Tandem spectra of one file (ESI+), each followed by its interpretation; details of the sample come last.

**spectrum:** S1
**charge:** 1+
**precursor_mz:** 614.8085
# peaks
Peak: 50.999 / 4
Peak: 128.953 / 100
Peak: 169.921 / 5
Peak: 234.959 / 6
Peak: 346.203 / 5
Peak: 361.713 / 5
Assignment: Likely inorganic or metal-containing ion. RT 25.8 min. Collision energy 35.

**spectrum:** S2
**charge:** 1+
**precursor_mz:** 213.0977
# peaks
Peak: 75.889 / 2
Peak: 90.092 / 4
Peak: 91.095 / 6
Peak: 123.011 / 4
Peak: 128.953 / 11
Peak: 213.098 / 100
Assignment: The ion is C7H18NO4S+. What was isolated is the M+1 isotope of that ion. RT 25.0 min. Collision energy 35.

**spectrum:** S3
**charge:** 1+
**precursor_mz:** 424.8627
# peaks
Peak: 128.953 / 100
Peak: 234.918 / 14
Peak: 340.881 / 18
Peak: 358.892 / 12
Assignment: Likely inorganic or metal-containing ion. RT 26.1 min. Collision energy 35.

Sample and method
Organism or sample type: Mus musculus
MS platform: Thermo Q Exactive Orbitrap
Method: HILIC, polarity switching, 13C-glucose tracing
Material: placenta
Genotype: wild type
Sample: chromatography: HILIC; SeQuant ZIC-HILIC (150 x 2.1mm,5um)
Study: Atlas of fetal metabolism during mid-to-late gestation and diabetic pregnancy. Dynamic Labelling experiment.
